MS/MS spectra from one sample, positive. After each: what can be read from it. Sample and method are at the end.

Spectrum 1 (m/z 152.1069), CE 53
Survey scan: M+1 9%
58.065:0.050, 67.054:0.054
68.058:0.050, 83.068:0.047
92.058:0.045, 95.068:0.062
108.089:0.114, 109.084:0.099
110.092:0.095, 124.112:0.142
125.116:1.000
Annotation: Composition C9H14NO+; not identified further. A better scan would help confirm this. Much of the strong signal is not assigned to this ion. tR 1.1 min.

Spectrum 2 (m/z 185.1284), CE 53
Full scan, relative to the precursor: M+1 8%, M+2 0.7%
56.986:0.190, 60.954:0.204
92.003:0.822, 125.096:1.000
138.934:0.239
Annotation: Tentative composition C9H17N2O2+. Much of the strong signal is not assigned to this ion. tR 1.5 min.

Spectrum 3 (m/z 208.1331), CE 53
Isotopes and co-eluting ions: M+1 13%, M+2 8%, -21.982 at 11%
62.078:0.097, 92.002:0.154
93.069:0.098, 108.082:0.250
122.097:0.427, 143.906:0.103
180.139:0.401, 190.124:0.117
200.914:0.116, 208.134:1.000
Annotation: Tentative composition C12H18NO2+. tR 1.1 min.
Fragment ions: 208.134: C12H18NO2+ precursor; 190.124: C12H16NO+ loss of H2O; 180.139: C11H18NO+ loss of CO; 122.097: C8H12N+ loss of C4H6O2; 108.082: C7H10N+; 93.069: C7H9+

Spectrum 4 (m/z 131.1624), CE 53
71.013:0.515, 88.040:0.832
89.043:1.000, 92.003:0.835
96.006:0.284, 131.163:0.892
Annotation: Tentative composition C8H20N+. What was isolated is the M+1 isotope of that ion. The spectrum may be mixed. tR 0.2 min.

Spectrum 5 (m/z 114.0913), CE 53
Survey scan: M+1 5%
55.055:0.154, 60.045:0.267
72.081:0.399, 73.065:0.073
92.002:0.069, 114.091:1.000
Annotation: C6H12NO+; most likely C6H11NO as [M+H]+. No structure assigned. tR 1.2 min.
Fragment ions: 114.091: C6H12NO+ precursor; 73.065: C4H9O+ loss of C2H3N; 72.081: C4H10N+ loss of C2H2O; 60.045: C2H6NO+ loss of C4H6; 55.055: C4H7+ loss of C2H5NO

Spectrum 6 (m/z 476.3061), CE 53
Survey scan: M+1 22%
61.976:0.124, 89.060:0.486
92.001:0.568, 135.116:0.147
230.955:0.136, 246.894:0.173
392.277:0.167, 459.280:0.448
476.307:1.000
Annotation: Tentative composition C20H46NO11+. tR 0.2 min.

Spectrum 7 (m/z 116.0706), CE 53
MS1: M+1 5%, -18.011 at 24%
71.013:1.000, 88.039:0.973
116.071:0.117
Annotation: Composition C5H10NO2+; not identified further. tR 0.1 min.
Fragment ions: 116.071: C5H10NO2+ precursor; 88.039: C3H6NO2+ loss of C2H4; 71.013: C3H3O2+ loss of C2H7N
Structure candidates for C5H6O2 [M+NH4]+, most likely first: 0.25 Ethyl propiolate, C#CC(=O)OCC; 0.75 something else

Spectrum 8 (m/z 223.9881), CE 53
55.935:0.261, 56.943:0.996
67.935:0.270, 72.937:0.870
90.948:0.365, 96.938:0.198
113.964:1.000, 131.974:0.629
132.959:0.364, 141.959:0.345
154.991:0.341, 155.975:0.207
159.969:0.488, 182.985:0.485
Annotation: Reads as inorganic or metal-containing ion. tR 0.3 min.

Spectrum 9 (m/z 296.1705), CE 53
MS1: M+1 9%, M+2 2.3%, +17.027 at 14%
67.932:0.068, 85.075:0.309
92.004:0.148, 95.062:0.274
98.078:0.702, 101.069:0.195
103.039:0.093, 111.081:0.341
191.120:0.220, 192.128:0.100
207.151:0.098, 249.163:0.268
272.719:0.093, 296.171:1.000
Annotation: No annotation. tR 1.3 min.

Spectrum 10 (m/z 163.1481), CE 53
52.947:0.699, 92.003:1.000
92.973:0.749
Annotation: Composition C12H19+; not identified further. Possibly formed in the source. Much of the strong signal is not assigned to this ion. The spectrum may be mixed. tR 1.0 min.

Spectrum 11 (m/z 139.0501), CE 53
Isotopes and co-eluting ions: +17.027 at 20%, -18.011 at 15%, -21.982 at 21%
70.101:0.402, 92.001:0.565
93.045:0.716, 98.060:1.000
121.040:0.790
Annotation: C6H7N2O2+; most likely C6H6N2O2 as [M+H]+. No structure assigned. tR 0.7 min.
Fragment ions: 121.040: C6H5N2O+ loss of H2O; 93.045: C5H5N2+ loss of CH2O2; 92.001: C4N2O+•
Structure candidates for C6H6N2O2 [M+H]+, most likely first: 0.32 Urocanic acid, O=C(O)C=Cc1cnc[nH]1; 0.04 2-aminonicotinic acid, Nc1ncccc1C(=O)O; 0.03 4-aminonicotinic acid, Nc1ccncc1C(=O)O; 0.61 something else

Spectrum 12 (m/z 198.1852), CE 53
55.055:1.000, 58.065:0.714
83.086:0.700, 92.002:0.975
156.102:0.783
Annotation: C12H24NO+; most likely C12H23NO as [M+H]+. No structure assigned. The spectrum may be mixed. tR 1.0 min.
Fragment ions: 83.086: C6H11+; 58.065: C3H8N+; 55.055: C4H7+

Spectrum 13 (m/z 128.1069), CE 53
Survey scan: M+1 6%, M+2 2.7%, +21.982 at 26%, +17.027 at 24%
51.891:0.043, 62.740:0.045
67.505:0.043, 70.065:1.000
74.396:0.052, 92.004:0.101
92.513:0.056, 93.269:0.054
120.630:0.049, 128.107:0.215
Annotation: Composition C7H14NO+; not identified further. tR 1.3 min.
Fragment ions: 128.107: C7H14NO+ precursor; 70.065: C4H8N+ loss of C3H6O

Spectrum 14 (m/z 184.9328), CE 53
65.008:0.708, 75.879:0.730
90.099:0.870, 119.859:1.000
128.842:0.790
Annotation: Reads as inorganic or metal-containing ion. tR 0.2 min.

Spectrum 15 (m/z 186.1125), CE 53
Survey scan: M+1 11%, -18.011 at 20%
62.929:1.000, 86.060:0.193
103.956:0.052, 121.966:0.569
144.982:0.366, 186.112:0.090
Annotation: Tentative composition C9H16NO3+. Another ion of the same compound would help confirm this. Much of the strong signal is not assigned to this ion. tR 1.4 min.

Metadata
Mass spectrometer: Thermo Q Exactive Orbitrap
Run type: blank
Dataset: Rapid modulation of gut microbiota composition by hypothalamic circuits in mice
